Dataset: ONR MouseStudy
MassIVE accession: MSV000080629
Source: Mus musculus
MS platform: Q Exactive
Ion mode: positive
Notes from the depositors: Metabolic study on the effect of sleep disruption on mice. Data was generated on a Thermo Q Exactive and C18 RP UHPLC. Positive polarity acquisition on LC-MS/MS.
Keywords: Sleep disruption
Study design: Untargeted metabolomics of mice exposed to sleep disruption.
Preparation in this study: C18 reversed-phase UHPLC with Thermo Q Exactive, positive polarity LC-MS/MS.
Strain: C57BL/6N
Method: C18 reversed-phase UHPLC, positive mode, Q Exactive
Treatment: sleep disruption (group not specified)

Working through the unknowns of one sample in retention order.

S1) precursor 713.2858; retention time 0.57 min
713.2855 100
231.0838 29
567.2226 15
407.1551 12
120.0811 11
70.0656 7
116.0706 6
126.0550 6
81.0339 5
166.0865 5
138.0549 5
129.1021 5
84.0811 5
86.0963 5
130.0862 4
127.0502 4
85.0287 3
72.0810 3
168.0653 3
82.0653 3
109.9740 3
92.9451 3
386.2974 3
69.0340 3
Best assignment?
Small ions: 138.0549 C7H8NO2+, 130.0862 C6H12NO2+, 127.0502 C5H7N2O2+, 126.0550 C6H8NO2+, 120.0811 C8H10N+, 116.0706 C5H10NO2+, 86.0963 C5H12N+, 85.0287 C4H5O2+, 84.0811 C5H10N+, 82.0653 C5H8N+, 81.0339 C5H5O+, 72.0810 C4H10N+, 70.0656 C4H8N+, 69.0340 C4H5O+. Possible markers: 120.0811 (phenylalanine immonium), 86.0963 (leucine or isoleucine immonium), 84.0811 (lysine or pipecolate immonium). Candidate ion formulas, none certain: C23H49N6O17S+, score 0.13.

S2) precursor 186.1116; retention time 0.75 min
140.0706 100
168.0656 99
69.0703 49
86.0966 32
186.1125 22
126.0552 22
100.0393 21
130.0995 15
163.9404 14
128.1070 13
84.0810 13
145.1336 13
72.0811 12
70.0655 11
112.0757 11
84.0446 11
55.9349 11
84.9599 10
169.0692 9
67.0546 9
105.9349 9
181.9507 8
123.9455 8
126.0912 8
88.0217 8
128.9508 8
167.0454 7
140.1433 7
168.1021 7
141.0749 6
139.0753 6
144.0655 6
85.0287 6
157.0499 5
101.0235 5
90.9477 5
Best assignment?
Ion formula probably C9H16NO3+. Estimated probability 0.72.
Peak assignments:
- m/z 186.1125 C9H16NO3+ precursor
- m/z 168.1021 C9H14NO2+ (H2O lost)
- m/z 144.0655 C6H10NO3+ (C3H6 lost)
- m/z 140.0706 C7H10NO2+ (C2H6O lost)
- m/z 139.0753 C8H11O2+ (CH5NO lost)
- m/z 128.1070 C7H14NO+ (C2H2O2 lost)
- m/z 126.0912 C7H12NO+ (C2H4O2 lost)
- m/z 126.0552 C6H8NO2+ (C3H8O lost)
- m/z 112.0757 C6H10NO+ (C3H6O2 lost)
- m/z 101.0235 C4H5O3+ (C5H11N lost)
- m/z 100.0393 C4H6NO2+ (C5H10O lost)
- m/z 86.0966 C5H12N+ (C4H4O3 lost)
- m/z 85.0287 C4H5O2+ (C5H11NO lost)
- m/z 84.0810 C5H10N+ (C4H6O3 lost)
- m/z 84.0446 C4H6NO+ (C5H10O2 lost)
- m/z 72.0811 C4H10N+ (C5H6O3 lost)
- m/z 70.0655 C4H8N+ (C5H8O3 lost)
- m/z 69.0703 C5H9+ (C4H7NO3 lost)
- m/z 67.0546 C5H7+ (C4H9NO3 lost)

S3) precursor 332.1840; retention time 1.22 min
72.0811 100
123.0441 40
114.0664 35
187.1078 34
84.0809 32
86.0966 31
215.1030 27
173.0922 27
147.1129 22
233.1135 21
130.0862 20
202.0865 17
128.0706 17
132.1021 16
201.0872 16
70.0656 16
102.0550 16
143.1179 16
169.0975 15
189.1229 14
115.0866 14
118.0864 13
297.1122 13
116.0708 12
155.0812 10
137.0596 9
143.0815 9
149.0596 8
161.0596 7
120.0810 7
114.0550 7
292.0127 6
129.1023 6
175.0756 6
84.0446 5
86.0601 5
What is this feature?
Small ions: 147.1129 C6H15N2O2+, 143.1179 C7H15N2O+, 143.0815 C6H11N2O2+, 132.1021 C6H14NO2+, 130.0862 C6H12NO2+, 129.1023 C6H13N2O+, 128.0706 C6H10NO2+, 123.0441 C7H7O2+, 120.0810 C8H10N+, 118.0864 C5H12NO2+, 116.0708 C5H10NO2+, 115.0866 C5H11N2O+, 114.0550 C5H8NO2+, 102.0550 C4H8NO2+, 86.0966 C5H12N+, 86.0601 C4H8NO+, 84.0809 C5H10N+, 84.0446 C4H6NO+, 72.0811 C4H10N+, 70.0656 C4H8N+. Possible markers: 86.0966 (leucine or isoleucine immonium), 84.0809 (lysine or pipecolate immonium), 70.0656 (proline immonium).

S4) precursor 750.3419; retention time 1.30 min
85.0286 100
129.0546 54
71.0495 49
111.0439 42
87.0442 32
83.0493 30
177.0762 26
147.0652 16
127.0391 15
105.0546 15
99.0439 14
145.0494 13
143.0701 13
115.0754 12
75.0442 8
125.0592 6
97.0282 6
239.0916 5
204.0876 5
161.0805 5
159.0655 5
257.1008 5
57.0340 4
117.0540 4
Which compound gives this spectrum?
Small ions: 129.0546 C6H9O3+, 127.0391 C6H7O3+, 115.0754 C6H11O2+, 105.0546 C4H9O3+, 87.0442 C4H7O2+, 85.0286 C4H5O2+, 83.0493 C5H7O+, 75.0442 C3H7O2+, 71.0495 C4H7O+. Candidate ion formulas, none certain: C48H48NO7+, score 0.39.

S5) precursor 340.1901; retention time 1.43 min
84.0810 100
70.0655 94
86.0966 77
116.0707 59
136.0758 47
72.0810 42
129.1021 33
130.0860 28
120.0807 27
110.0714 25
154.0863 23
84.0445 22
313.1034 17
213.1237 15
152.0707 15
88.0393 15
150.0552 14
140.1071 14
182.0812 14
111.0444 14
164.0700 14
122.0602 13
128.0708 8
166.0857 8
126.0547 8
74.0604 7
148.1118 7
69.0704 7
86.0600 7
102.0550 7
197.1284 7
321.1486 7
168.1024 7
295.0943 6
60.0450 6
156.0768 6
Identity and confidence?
Candidate ion formulas, none certain: C21H26NO3+, score 0.78; C13H30N3O5S+, score 0.18. If right, neutral C21H25NO3, [M+H]+. If C21H26NO3+: main product ions: 182.0812 C9H12NO3+, 168.1024 C9H14NO2+, 166.0857 C9H12NO2+, 164.0700 C9H10NO2+, 154.0863 C8H12NO2+, 152.0707 C8H10NO2+, 150.0552 C8H8NO2+, 148.1118 C10H14N+, 140.1071 C8H14NO+, 136.0758 C8H10NO+, 130.0860 C6H12NO2+, 128.0708 C6H10NO2+, 126.0547 C6H8NO2+, 122.0602 C7H8NO+, 120.0807 C8H10N+, 116.0707 C5H10NO2+, 111.0444 C6H7O2+, 102.0550 C4H8NO2+, 88.0393 C3H6NO2+, 86.0966 C5H12N+, 86.0600 C4H8NO+, 84.0810 C5H10N+, 84.0445 C4H6NO+, 74.0604 C3H8NO+, 72.0810 C4H10N+, 70.0655 C4H8N+, 69.0704 C5H9+, 60.0450 C2H6NO+.

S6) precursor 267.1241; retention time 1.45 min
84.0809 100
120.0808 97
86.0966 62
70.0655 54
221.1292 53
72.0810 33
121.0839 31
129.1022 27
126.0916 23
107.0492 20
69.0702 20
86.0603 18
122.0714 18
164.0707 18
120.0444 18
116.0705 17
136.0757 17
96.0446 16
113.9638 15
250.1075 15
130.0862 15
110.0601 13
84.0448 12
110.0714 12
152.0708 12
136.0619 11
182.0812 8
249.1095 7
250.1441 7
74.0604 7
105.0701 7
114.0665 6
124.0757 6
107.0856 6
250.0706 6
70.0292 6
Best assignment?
Small ions: 136.0757 C8H10NO+, 129.1022 C6H13N2O+, 126.0916 C7H12NO+, 124.0757 C7H10NO+, 120.0808 C8H10N+, 110.0601 C6H8NO+, 107.0856 C8H11+, 107.0492 C7H7O+, 105.0701 C8H9+, 96.0446 C5H6NO+, 86.0966 C5H12N+, 86.0603 C4H8NO+, 84.0809 C5H10N+, 84.0448 C4H6NO+, 74.0604 C3H8NO+, 72.0810 C4H10N+, 70.0655 C4H8N+, 70.0292 C3H4NO+, 69.0702 C5H9+. Possible markers: 136.0757 (tyrosine immonium), 120.0808 (phenylalanine immonium), 86.0966 (leucine or isoleucine immonium). Candidate ion formulas, none certain: C15H15N4O+, score 0.16.

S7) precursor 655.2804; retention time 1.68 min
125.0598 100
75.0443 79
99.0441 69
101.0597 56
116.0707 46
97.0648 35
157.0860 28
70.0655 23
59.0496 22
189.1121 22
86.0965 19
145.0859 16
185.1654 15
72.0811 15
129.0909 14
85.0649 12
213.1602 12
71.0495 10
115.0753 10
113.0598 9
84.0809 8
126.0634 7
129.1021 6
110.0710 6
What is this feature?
Small ions: 157.0860 C8H13O3+, 145.0859 C7H13O3+, 125.0598 C7H9O2+, 116.0707 C5H10NO2+, 115.0753 C6H11O2+, 113.0598 C6H9O2+, 110.0710 C5H8N3+, 101.0597 C5H9O2+, 99.0441 C5H7O2+, 97.0648 C6H9O+, 86.0965 C5H12N+, 85.0649 C5H9O+, 84.0809 C5H10N+, 75.0443 C3H7O2+, 72.0811 C4H10N+, 71.0495 C4H7O+, 70.0655 C4H8N+, 59.0496 C3H7O+. Possible markers: 86.0965 (leucine or isoleucine immonium), 70.0655 (proline immonium).

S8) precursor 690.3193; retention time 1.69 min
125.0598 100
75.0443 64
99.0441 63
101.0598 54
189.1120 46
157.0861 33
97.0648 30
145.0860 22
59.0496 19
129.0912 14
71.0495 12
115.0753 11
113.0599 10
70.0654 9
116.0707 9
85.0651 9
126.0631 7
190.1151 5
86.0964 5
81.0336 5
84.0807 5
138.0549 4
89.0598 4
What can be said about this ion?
Small ions: 157.0861 C8H13O3+, 145.0860 C7H13O3+, 129.0912 C7H13O2+, 125.0598 C7H9O2+, 116.0707 C5H10NO2+, 115.0753 C6H11O2+, 113.0599 C6H9O2+, 101.0598 C5H9O2+, 99.0441 C5H7O2+, 97.0648 C6H9O+, 85.0651 C5H9O+, 75.0443 C3H7O2+, 71.0495 C4H7O+, 70.0654 C4H8N+, 59.0496 C3H7O+. Candidate ion formulas, none certain: C28H52NO18+, score 0.26.

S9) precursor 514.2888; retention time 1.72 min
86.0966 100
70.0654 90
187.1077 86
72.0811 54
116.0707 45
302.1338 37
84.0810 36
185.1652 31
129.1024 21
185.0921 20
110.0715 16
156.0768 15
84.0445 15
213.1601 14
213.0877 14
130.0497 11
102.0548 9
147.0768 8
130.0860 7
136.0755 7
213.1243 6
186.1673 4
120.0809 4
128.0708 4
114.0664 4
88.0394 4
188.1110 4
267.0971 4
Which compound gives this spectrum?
Likely formula C23H39N5O8 ([M+H]+, ion C23H40N5O8+). This scan alone may not settle the call. Estimated probability 0.81.
Peak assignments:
- m/z 302.1338 C12H20N3O6+
- m/z 267.0971 C12H15N2O5+
- m/z 213.1601 C11H21N2O2+
- m/z 213.1243 C10H17N2O3+
- m/z 213.0877 C9H13N2O4+
- m/z 187.1077 C8H15N2O3+
- m/z 185.1652 C10H21N2O+
- m/z 185.0921 C8H13N2O3+
- m/z 156.0768 C6H10N3O2+
- m/z 147.0768 C5H11N2O3+
- m/z 136.0755 C8H10NO+
- m/z 130.0860 C6H12NO2+
- m/z 130.0497 C5H8NO3+
- m/z 129.1024 C6H13N2O+
- m/z 128.0708 C6H10NO2+
- m/z 120.0809 C8H10N+
- m/z 116.0707 C5H10NO2+
- m/z 114.0664 C4H8N3O+
- m/z 110.0715 C5H8N3+
- m/z 102.0548 C4H8NO2+
- m/z 88.0394 C3H6NO2+
- m/z 86.0966 C5H12N+
- m/z 84.0810 C5H10N+
- m/z 84.0445 C4H6NO+
- m/z 72.0811 C4H10N+
- m/z 70.0654 C4H8N+

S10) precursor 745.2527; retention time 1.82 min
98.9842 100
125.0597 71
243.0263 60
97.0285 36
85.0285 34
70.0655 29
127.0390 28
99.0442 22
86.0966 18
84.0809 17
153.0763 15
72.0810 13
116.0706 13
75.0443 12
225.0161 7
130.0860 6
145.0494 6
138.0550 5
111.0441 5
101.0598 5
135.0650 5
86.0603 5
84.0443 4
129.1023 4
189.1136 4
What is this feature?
Small ions: 138.0550 C7H8NO2+, 127.0390 C6H7O3+, 125.0597 C7H9O2+, 116.0706 C5H10NO2+, 111.0441 C6H7O2+, 99.0442 C5H7O2+, 97.0285 C5H5O2+, 86.0966 C5H12N+, 85.0285 C4H5O2+, 84.0809 C5H10N+, 75.0443 C3H7O2+, 72.0810 C4H10N+, 70.0655 C4H8N+. Possible markers: 86.0966 (leucine or isoleucine immonium), 84.0809 (lysine or pipecolate immonium), 70.0655 (proline immonium). Candidate ion formulas, none certain: C27H46N4O18P+, score 0.40.

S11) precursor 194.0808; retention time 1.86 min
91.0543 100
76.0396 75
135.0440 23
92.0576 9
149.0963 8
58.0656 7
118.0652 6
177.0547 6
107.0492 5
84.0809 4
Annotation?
[M+H]+ of C10H11NO3, probably Phenylacetylglycine, O=C(O)CNC(=O)Cc1ccccc1. Likely class: Carboxylic acids and derivatives. Estimated probability 0.90.
Peak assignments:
- m/z 177.0547 C10H9O3+ (NH3 lost)
- m/z 135.0440 C8H7O2+ (C2H5NO lost)
- m/z 118.0652 C8H8N+ (C2H4O3 lost)
- m/z 107.0492 C7H7O+ (C3H5NO2 lost)
- m/z 91.0543 C7H7+ benzyl/tropylium
- m/z 76.0396 C2H6NO2+ (C8H6O lost)
- m/z 58.0656 C3H8N+ (C7H4O3 lost)
Chance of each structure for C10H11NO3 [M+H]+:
- 0.90 Phenylacetylglycine, O=C(O)CNC(=O)Cc1ccccc1
- 0.10 not listed

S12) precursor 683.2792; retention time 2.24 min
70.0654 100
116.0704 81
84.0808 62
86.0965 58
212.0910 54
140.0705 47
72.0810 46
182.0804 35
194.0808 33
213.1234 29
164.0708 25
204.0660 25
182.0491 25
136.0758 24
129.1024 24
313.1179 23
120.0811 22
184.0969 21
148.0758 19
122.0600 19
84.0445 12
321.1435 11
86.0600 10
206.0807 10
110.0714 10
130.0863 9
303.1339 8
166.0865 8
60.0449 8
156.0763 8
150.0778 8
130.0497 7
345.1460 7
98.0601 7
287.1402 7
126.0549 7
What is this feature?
Small ions: 156.0763 C6H10N3O2+, 140.0705 C7H10NO2+, 136.0758 C8H10NO+, 130.0863 C6H12NO2+, 130.0497 C5H8NO3+, 129.1024 C6H13N2O+, 126.0549 C6H8NO2+, 122.0600 C7H8NO+, 120.0811 C8H10N+, 116.0704 C5H10NO2+, 98.0601 C5H8NO+, 86.0965 C5H12N+, 86.0600 C4H8NO+, 84.0808 C5H10N+, 84.0445 C4H6NO+, 72.0810 C4H10N+, 70.0654 C4H8N+, 60.0449 C2H6NO+. Possible markers: 136.0758 (tyrosine immonium), 120.0811 (phenylalanine immonium), 86.0965 (leucine or isoleucine immonium).

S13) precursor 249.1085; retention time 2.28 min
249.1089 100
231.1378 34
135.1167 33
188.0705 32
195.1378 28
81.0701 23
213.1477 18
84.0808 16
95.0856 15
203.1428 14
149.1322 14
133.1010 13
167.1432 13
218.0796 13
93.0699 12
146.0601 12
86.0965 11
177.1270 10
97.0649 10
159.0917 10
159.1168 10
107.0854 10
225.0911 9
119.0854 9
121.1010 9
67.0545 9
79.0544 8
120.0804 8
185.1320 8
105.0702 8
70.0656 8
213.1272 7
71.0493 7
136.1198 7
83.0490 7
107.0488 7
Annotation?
Small ions: 149.1322 C11H17+, 135.1167 C10H15+, 119.0854 C9H11+, 107.0854 C8H11+, 105.0702 C8H9+, 97.0649 C6H9O+, 95.0856 C7H11+, 93.0699 C7H9+, 86.0965 C5H12N+, 84.0808 C5H10N+, 81.0701 C6H9+, 79.0544 C6H7+, 71.0493 C4H7O+, 70.0656 C4H8N+, 67.0545 C5H7+. Possible markers: 86.0965 (leucine or isoleucine immonium), 84.0808 (lysine or pipecolate immonium), 70.0656 (proline immonium).

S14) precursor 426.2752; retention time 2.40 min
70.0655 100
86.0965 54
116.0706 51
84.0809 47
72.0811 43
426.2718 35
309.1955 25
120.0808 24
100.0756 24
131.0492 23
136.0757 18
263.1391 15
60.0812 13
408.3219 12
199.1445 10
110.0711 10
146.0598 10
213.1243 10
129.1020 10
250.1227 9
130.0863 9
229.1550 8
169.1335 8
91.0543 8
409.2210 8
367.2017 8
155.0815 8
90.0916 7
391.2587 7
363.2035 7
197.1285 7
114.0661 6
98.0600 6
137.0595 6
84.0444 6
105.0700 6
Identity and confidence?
Candidate ion formulas, none certain: C25H36N3O3+, score 0.56. If right, neutral C25H35N3O3, [M+H]+. If C25H36N3O3+: assigned ions: 367.2017 C22H27N2O3+, 309.1955 C20H25N2O+, 263.1391 C14H19N2O3+, 250.1227 C17H16NO+, 229.1550 C11H21N2O3+, 213.1243 C10H17N2O3+, 199.1445 C10H19N2O2+, 197.1285 C10H17N2O2+, 169.1335 C9H17N2O+, 155.0815 C7H11N2O2+, 146.0598 C9H8NO+, 137.0595 C8H9O2+, 136.0757 C8H10NO+, 131.0492 C9H7O+, 130.0863 C6H12NO2+, 129.1020 C6H13N2O+, 120.0808 C8H10N+, 116.0706 C5H10NO2+, 114.0661 C4H8N3O+, 110.0711 C5H8N3+, 105.0700 C8H9+, 100.0756 C5H10NO+, 98.0600 C5H8NO+, 91.0543 C7H7+, 90.0916 C4H12NO+, 86.0965 C5H12N+, 84.0809 C5H10N+, 84.0444 C4H6NO+, 72.0811 C4H10N+, 70.0655 C4H8N+, 60.0812 C3H10N+.

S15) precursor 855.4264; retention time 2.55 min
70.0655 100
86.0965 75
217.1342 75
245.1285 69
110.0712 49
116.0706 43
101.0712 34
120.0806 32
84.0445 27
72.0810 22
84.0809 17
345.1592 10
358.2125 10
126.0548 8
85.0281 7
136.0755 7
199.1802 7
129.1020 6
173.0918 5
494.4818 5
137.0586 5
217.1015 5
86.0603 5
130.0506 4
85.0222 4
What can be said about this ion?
Small ions: 173.0918 C7H13N2O3+, 120.0806 C8H10N+, 116.0706 C5H10NO2+, 110.0712 C5H8N3+, 101.0712 C4H9N2O+, 86.0965 C5H12N+, 85.0281 C4H5O2+, 84.0809 C5H10N+, 84.0445 C4H6NO+, 72.0810 C4H10N+, 70.0655 C4H8N+. Possible markers: 120.0806 (phenylalanine immonium), 110.0712 (histidine immonium), 86.0965 (leucine or isoleucine immonium).
